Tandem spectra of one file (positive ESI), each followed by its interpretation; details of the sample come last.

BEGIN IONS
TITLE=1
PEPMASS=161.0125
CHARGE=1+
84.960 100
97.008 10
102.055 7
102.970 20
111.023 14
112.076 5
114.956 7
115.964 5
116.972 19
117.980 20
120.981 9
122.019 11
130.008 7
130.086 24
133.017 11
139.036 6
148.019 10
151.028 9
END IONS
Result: Reads as calcium adduct ion (CaC4H9O4+). This scan alone may not settle the call. Estimated probability 0.69. It comes off at 53 s.

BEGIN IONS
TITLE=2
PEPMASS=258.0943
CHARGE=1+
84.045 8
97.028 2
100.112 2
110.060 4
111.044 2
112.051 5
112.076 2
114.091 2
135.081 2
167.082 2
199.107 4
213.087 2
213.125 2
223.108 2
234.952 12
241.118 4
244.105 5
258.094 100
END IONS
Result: Tentative composition C9H17NNaO6+. Another ion of the same compound would help confirm this. Estimated probability 0.87. It comes off at 54 s.
Peak formulas, by exact mass: 258.094 C9H17NNaO6+ precursor | 135.081 C9H11O+ | 114.091 C6H12NO+ | 112.076 C6H10NO+ | 111.044 C6H7O2+ | 110.060 C6H8NO+ | 100.112 C6H14N+ | 97.028 C5H5O2+ | 84.045 C4H6NO+

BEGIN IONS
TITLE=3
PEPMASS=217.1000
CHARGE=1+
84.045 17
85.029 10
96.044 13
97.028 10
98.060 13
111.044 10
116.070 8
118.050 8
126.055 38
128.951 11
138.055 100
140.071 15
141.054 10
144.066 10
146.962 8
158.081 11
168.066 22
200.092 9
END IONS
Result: By mass alone: 116.070 C5H10NO2+, 85.029 C4H5O2+, 84.045 C4H6NO+. Commonly read as 84.045 (glutamate or glutamine fragment), though other structures fit. Formula candidates: C9H17N2O2S+, score 0.21. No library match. It comes off at 54 s.

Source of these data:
Source given for the study: environmental samples
Acquired on: Q Exactive
Preparation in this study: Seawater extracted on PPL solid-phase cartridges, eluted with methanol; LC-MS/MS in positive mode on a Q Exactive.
Material: seawater dissolved organic matter
Extract: PPL solid-phase extraction
Method: positive mode
Data set: Marine DOM Hawaii K-Bay Survey
Repository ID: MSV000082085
